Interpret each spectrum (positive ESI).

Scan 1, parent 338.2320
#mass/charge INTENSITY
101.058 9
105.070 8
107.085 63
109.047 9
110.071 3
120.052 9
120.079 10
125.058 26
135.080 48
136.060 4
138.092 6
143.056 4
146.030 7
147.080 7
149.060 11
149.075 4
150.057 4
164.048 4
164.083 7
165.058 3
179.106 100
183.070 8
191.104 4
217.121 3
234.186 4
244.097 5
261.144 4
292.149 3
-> Tentative composition C19H32NO4+. Estimated probability 0.59. tR 3.0 min.
Peaks:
101.058 C5H9O2+
105.070 C8H9+
107.085 C8H11+
120.079 C8H10N+
135.080 C9H11O+
147.080 C10H11O+ (loss of C9H21NO3)
149.060 C9H9O2+ (loss of C10H23NO2)
179.106 C11H15O2+ (loss of C8H17NO2)
234.186 C15H24NO+ (loss of C4H8O3)

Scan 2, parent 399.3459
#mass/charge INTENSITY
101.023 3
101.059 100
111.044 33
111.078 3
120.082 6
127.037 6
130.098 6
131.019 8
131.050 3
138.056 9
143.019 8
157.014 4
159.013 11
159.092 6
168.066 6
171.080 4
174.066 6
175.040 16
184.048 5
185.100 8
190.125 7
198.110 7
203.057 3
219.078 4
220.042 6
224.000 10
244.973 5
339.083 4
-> Tentative composition C24H47O4+. Estimated probability 0.53. tR 2.0 min.
Peaks:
101.059 C5H9O2+
111.044 C6H7O2+
Ranked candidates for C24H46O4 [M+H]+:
15% bis(7-methyloctyl) hexanedioate, CC(C)CCCCCCOC(=O)CCCCC(=O)OCCCCCCC(C)C
5% 6-octadecoxy-6-oxohexanoic acid, CCCCCCCCCCCCCCCCCCOC(=O)CCCCC(=O)O
4% dinonyl hexanedioate, CCCCCCCCCOC(=O)CCCCC(=O)OCCCCCCCCC
76% none of these

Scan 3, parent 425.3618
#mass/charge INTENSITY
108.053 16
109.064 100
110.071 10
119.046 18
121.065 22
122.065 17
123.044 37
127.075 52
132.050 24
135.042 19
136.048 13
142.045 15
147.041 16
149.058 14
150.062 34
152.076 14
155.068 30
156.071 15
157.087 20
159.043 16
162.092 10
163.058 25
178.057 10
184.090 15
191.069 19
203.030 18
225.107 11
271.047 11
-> Tentative composition C26H49O4+. tR 1.8 min.

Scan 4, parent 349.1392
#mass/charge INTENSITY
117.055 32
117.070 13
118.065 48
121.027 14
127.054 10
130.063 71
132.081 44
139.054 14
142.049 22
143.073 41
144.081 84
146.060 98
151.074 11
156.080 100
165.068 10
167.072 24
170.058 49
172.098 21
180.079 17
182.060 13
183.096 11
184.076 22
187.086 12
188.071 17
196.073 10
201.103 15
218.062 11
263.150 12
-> Tentative composition C17H21N2O6+. Estimated probability 0.54. tR 2.1 min.
Peaks:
117.055 C5H9O3+
117.070 C9H9+
118.065 C8H8N+
121.027 C7H5O2+
127.054 C10H7+
130.063 C9H8N+
132.081 C9H10N+
139.054 C11H7+
142.049 C6H8NO3+
144.081 C10H10N+
146.060 C9H8NO+
151.074 C9H11O2+ (loss of C8H10N2O4)
156.080 C11H10N+ (loss of C6H11NO6)
165.068 C13H9+ (loss of C4H12N2O6)
170.058 C11H8NO+ (loss of C6H13NO5)
172.098 C8H14NO3+ (loss of C9H7NO3)
180.079 C13H10N+ (loss of C4H11NO6)
182.060 C12H8NO+ (loss of C5H13NO5)
183.096 C5H15N2O5+ (loss of C12H6O)
184.076 C12H10NO+ (loss of C5H11NO5)
187.086 C11H11N2O+ (loss of C6H10O5)
188.071 C11H10NO2+ (loss of C6H11NO4)
196.073 C13H10NO+ (loss of C4H11NO5)
201.103 C12H13N2O+ (loss of C5H8O5)

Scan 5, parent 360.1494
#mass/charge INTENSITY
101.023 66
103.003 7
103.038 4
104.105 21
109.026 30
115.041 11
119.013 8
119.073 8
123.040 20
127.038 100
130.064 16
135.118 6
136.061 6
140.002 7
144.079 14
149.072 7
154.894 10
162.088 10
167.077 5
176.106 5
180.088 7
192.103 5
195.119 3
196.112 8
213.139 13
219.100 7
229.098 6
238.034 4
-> Low-mass fragments fit 103.003 C3H3O4+, 101.023 C4H5O3+. tR 1.7 min.

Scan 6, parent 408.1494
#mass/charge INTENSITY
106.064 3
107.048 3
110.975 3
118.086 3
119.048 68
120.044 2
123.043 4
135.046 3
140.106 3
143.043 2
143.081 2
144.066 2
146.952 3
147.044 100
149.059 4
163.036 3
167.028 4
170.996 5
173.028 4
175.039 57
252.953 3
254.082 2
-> C16H26NO11+; most likely C16H22O11 as [M+NH4]+. No structure assigned. Likely class: Prenol lipids. Estimated probability 0.90. tR 1.4 min.
Peaks:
119.048 C8H7O+
123.043 C7H7O2+
147.044 C9H7O2+
175.039 C10H7O3+
Ranked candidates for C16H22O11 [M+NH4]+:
10% Monotropein, O=C(O)C1=COC(OC2OC(CO)C(O)C(O)C2O)C2C1C=CC2(O)CO
6% Theveside, O=C(O)C1=COC(OC2OC(CO)C(O)C(O)C2O)C2C(CO)=CCC12O
4% Deacetylasperulosidic acid, O=C(O)C1=COC(OC2OC(CO)C(O)C(O)C2O)C2C(CO)=CC(O)C12
80% none of these

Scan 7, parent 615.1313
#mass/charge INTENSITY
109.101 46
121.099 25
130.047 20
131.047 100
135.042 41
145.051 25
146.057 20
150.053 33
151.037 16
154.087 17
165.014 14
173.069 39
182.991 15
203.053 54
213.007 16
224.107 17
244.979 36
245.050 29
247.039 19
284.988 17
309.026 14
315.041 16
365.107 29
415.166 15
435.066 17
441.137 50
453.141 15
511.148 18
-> Neutral losses: C6H12O6 to 435.066. Low-mass fragments fit 154.087 C8H12NO2+, 109.101 C8H13+. tR 2.9 min.

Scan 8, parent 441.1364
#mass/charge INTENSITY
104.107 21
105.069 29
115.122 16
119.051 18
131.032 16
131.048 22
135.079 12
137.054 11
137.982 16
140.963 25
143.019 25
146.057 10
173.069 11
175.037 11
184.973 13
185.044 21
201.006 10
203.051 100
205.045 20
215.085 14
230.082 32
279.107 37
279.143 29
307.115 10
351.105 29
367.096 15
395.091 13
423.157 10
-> Neutral losses: C2H6O to 395.091. Low-mass fragments fit 115.122 C6H15N2+, 105.069 C8H9+, 104.107 C5H14NO+. tR 2.2 min.

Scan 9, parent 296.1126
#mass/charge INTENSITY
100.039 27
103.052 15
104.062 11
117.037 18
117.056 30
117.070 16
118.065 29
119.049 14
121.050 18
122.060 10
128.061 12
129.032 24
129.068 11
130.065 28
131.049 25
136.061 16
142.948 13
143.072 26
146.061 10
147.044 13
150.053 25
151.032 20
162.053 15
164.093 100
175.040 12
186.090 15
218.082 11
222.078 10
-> Tentative composition C14H18NO6+. Estimated probability 0.80. tR 1.9 min.
Peaks:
100.039 C4H6NO2+ (loss of C10H12O4)
117.070 C9H9+ (loss of C5H9NO6)
118.065 C8H8N+ (loss of C6H10O6)
119.049 C8H7O+ (loss of C6H11NO5)
121.050 C4H9O4+ (loss of C10H9NO2)
122.060 C7H8NO+ (loss of C7H10O5)
129.032 C9H5O+ (loss of C5H13NO5)
129.068 C10H9+ (loss of C4H9NO6)
130.065 C9H8N+ (loss of C5H10O6)
131.049 C9H7O+ (loss of C5H11NO5)
136.061 C4H10NO4+ (loss of C10H8O2)
146.061 C9H8NO+ (loss of C5H10O5)
147.044 C9H7O2+ (loss of C5H11NO4)
150.053 C8H8NO2+ (loss of C6H10O4)
162.053 C9H8NO2+ (loss of C5H10O4)
164.093 C6H14NO4+ (loss of C8H4O2)
175.040 C10H7O3+ (loss of C4H11NO3)
186.090 C12H12NO+ (loss of C2H6O5)
218.082 C12H12NO3+ (loss of C2H6O3)
Ranked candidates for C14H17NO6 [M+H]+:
16% OCC1OC2(CC(c3ccccc3)=NO2)C(O)C(O)C1O
84% none of these

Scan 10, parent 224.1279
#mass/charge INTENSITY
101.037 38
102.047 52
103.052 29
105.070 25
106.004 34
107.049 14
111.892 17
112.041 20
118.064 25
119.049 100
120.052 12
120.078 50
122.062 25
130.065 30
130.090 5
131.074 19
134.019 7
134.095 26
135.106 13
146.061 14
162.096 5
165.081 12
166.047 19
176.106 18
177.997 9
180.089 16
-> Tentative composition C12H18NO3+. Estimated probability 0.81. tR 2.2 min.
Peaks:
101.037 C8H5+ (loss of C4H13NO3)
105.070 C8H9+ (loss of C4H9NO3)
107.049 C7H7O+ (loss of C5H11NO2)
118.064 C8H8N+ (loss of C4H10O3)
119.049 C8H7O+ (loss of C4H11NO2)
130.065 C9H8N+ (loss of C3H10O3)
134.095 C9H12N+ (loss of C3H6O3)
146.061 C9H8NO+ (loss of C3H10O2)
176.106 C11H14NO+ (loss of CH4O2)

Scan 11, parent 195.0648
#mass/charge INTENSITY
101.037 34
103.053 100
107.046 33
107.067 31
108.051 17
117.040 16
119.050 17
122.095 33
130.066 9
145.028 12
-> C10H11O4+; most likely C10H10O4 as [M+H]+. No structure assigned. Estimated probability 0.76. tR 1.6 min.
Peaks:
101.037 C8H5+ (loss of C2H6O4)
103.053 C8H7+ (loss of C2H4O4)
119.050 C8H7O+ (loss of C2H4O3)
145.028 C9H5O2+ (loss of CH6O2)
Ranked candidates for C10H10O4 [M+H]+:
10% Phenylsuccinic acid, O=C(O)CC(C(=O)O)c1ccccc1
6% 3-(4-formylphenyl)-2-hydroxypropanoic acid, O=Cc1ccc(CC(O)C(=O)O)cc1
84% none of these

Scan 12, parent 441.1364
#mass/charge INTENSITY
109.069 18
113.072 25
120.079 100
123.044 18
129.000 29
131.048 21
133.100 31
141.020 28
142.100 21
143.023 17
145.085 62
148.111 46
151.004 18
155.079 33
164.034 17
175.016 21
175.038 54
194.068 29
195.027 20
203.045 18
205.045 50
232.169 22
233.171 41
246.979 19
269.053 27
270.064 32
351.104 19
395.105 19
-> Not annotated. tR 2.8 min.

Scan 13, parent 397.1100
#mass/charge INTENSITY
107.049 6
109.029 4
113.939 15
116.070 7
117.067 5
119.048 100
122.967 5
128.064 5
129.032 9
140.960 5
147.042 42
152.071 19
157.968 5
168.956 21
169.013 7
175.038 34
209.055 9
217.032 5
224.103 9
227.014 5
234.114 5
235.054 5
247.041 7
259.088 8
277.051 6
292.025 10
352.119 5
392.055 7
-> Low-mass fragments fit 152.071 C8H10NO2+, 116.070 C5H10NO2+. tR 1.8 min.

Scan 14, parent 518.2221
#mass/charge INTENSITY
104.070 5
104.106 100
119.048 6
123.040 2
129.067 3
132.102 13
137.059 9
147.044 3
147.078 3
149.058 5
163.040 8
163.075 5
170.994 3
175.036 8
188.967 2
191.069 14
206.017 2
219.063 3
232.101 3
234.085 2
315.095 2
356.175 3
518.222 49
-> Low-mass fragments fit 104.106 C5H14NO+, 104.070 C4H10NO2+. tR 2.5 min.

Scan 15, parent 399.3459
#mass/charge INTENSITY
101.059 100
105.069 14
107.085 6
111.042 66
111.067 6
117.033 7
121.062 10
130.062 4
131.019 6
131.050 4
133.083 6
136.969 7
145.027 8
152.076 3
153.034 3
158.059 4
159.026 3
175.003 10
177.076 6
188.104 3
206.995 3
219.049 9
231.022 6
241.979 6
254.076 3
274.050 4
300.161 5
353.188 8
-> Tentative composition C24H47O4+. Likely class: Fatty Acyls. Estimated probability 0.77. tR 2.7 min.
Peaks:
101.059 C5H9O2+
105.069 C8H9+
107.085 C8H11+
111.042 C6H7O2+
Ranked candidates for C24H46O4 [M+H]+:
17% bis(7-methyloctyl) hexanedioate, CC(C)CCCCCCOC(=O)CCCCC(=O)OCCCCCCC(C)C
7% 6-octadecoxy-6-oxohexanoic acid, CCCCCCCCCCCCCCCCCCOC(=O)CCCCC(=O)O
5% dinonyl hexanedioate, CCCCCCCCCOC(=O)CCCCC(=O)OCCCCCCCCC
4% 6-(16-methylheptadecoxy)-6-oxohexanoic acid, CC(C)CCCCCCCCCCCCCCCOC(=O)CCCCC(=O)O
67% none of these

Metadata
Source: Oldenlandia diffusa
Mass spectrometer: 6545 Q-TOF LC/MS
Study design: Herbal medicine extract of Oldenlandia diffusa (BHSSC) was prepared with 50% ethanol and profiled by LC-Q-TOF in positive ion mode. Five replicate data-dependent acquisition runs are provided with no comparison groups.
Preparation in this study: 50% ethanol extract; LC-Q-TOF (Agilent 6545), positive ion mode, data-dependent acquisition.
This injection: extract: 50% ethanol; material: herbal medicine (traditional Chinese medicine) extract
Study: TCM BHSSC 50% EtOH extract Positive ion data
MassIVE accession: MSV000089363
